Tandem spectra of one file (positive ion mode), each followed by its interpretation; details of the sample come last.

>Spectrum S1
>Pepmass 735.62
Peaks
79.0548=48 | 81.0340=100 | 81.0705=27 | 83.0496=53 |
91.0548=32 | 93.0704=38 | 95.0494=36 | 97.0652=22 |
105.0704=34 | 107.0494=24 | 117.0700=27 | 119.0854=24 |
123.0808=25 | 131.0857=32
Fragments with one fitting formula: 131.0857 C10H11+, 123.0808 C8H11O+, 119.0854 C9H11+, 117.0700 C9H9+, 107.0494 C7H7O+, 105.0704 C8H9+, 97.0652 C6H9O+, 95.0494 C6H7O+, 93.0704 C7H9+, 91.0548 C7H7+, 83.0496 C5H7O+, 81.0705 C6H9+, 81.0340 C5H5O+, 79.0548 C6H7+. RT = 213 s

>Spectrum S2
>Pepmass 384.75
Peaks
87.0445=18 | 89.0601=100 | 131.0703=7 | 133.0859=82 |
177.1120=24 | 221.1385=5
Fragments with one fitting formula: 131.0703 C6H11O3+, 89.0601 C4H9O2+, 87.0445 C4H7O2+. RT = 215 s

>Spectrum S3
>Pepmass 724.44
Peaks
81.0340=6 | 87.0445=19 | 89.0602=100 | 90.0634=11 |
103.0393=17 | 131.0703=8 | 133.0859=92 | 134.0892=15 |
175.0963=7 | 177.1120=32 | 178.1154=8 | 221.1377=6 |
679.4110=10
[M+H]+ of C32H66O17, probably HO-PEG16-OH, OCCOCCOCCOCCOCCOCCOCCOCCOCCOCCOCCOCCOCCOCCOCCOCCO. Class: Organooxygen compounds. What was isolated is the M+1 isotope of that ion. RT = 215 s

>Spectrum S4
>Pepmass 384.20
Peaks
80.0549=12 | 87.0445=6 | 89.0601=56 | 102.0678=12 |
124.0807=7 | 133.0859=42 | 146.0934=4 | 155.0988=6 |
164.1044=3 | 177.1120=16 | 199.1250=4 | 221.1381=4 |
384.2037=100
Fragments with one fitting formula: 89.0601 C4H9O2+, 87.0445 C4H7O2+. RT = 216 s

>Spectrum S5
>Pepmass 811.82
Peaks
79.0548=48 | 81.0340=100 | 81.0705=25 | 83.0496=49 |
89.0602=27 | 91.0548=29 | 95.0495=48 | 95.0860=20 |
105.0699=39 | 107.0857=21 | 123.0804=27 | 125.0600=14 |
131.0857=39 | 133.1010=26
Fragments with one fitting formula: 131.0857 C10H11+, 125.0600 C7H9O2+, 123.0804 C8H11O+, 107.0857 C8H11+, 105.0699 C8H9+, 95.0860 C7H11+, 95.0495 C6H7O+, 91.0548 C7H7+, 89.0602 C4H9O2+, 83.0496 C5H7O+, 81.0705 C6H9+, 81.0340 C5H5O+, 79.0548 C6H7+. RT = 216 s

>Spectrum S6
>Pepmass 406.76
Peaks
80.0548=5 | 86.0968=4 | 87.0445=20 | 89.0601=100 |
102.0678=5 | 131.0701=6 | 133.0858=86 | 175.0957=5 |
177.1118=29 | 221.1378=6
Fragments with one fitting formula: 131.0701 C6H11O3+, 89.0601 C4H9O2+, 87.0445 C4H7O2+. RT = 218 s

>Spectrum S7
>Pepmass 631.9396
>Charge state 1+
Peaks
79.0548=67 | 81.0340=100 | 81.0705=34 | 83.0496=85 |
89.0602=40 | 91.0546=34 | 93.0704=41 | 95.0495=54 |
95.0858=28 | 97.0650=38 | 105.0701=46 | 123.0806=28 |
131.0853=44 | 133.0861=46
Fragments with one fitting formula: 131.0853 C10H11+, 123.0806 C8H11O+, 105.0701 C8H9+, 97.0650 C6H9O+, 95.0858 C7H11+, 95.0495 C6H7O+, 93.0704 C7H9+, 91.0546 C7H7+, 89.0602 C4H9O2+, 83.0496 C5H7O+, 81.0705 C6H9+, 81.0340 C5H5O+, 79.0548 C6H7+. RT = 221 s

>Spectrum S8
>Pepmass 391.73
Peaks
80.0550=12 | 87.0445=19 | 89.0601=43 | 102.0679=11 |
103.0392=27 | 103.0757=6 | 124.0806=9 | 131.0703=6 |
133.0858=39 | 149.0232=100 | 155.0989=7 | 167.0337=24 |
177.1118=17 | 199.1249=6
Fragments with one fitting formula: 131.0703 C6H11O3+, 103.0757 C5H11O2+, 103.0392 C4H7O3+, 89.0601 C4H9O2+, 87.0445 C4H7O2+. RT = 221 s

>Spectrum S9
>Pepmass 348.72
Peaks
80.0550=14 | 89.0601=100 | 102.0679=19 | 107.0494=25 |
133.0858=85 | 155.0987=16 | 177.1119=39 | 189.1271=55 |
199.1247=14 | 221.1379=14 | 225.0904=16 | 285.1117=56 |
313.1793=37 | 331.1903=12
Fragments with one fitting formula: 107.0494 C7H7O+, 89.0601 C4H9O2+. RT = 223 s

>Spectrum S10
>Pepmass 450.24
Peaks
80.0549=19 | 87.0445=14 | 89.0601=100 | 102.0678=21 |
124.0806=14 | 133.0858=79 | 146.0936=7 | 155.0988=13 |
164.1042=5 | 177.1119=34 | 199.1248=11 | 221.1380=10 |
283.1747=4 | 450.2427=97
Fragments with one fitting formula: 89.0601 C4H9O2+, 87.0445 C4H7O2+. RT = 225 s

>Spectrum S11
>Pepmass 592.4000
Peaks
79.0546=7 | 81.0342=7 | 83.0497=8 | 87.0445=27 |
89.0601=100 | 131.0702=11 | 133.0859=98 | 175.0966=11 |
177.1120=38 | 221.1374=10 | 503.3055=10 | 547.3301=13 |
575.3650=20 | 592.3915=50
Fragments with one fitting formula: 131.0702 C6H11O3+, 89.0601 C4H9O2+, 87.0445 C4H7O2+, 83.0497 C5H7O+, 79.0546 C6H7+. RT = 225 s

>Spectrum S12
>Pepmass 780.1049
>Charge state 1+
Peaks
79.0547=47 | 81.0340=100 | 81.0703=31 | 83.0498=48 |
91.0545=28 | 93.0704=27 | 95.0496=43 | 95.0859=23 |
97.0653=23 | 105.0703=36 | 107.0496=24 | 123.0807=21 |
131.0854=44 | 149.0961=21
Fragments with one fitting formula: 149.0961 C10H13O+, 131.0854 C10H11+, 123.0807 C8H11O+, 107.0496 C7H7O+, 105.0703 C8H9+, 97.0653 C6H9O+, 95.0859 C7H11+, 95.0496 C6H7O+, 93.0704 C7H9+, 91.0545 C7H7+, 83.0498 C5H7O+, 81.0703 C6H9+, 81.0340 C5H5O+, 79.0547 C6H7+. RT = 227 s

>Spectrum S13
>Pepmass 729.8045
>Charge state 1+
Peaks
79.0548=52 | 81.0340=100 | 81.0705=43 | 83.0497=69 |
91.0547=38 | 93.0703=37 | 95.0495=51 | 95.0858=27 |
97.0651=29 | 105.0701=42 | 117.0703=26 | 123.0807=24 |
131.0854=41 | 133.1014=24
Fragments with one fitting formula: 131.0854 C10H11+, 123.0807 C8H11O+, 117.0703 C9H9+, 105.0701 C8H9+, 97.0651 C6H9O+, 95.0858 C7H11+, 95.0495 C6H7O+, 93.0703 C7H9+, 91.0547 C7H7+, 83.0497 C5H7O+, 81.0705 C6H9+, 81.0340 C5H5O+, 79.0548 C6H7+. RT = 228 s

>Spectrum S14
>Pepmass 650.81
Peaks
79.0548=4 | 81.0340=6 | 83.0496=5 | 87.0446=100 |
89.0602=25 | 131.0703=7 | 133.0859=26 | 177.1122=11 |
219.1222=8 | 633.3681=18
Fragments with one fitting formula: 131.0703 C6H11O3+, 89.0602 C4H9O2+, 87.0446 C4H7O2+, 81.0340 C5H5O+. RT = 229 s

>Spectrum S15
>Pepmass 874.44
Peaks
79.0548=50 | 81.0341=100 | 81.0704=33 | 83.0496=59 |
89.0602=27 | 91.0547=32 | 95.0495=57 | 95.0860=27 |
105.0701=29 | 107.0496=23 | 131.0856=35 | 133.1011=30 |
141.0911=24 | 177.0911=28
Fragments with one fitting formula: 141.0911 C8H13O2+, 131.0856 C10H11+, 107.0496 C7H7O+, 105.0701 C8H9+, 95.0860 C7H11+, 95.0495 C6H7O+, 91.0547 C7H7+, 89.0602 C4H9O2+, 83.0496 C5H7O+, 81.0704 C6H9+, 81.0341 C5H5O+, 79.0548 C6H7+. RT = 232 s

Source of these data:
Organism or sample type: Homo sapiens
Acquired on: Q Exactive
Sample metadata: material: feces; method: Q Exactive
Study: AMG SeedGrant
MassIVE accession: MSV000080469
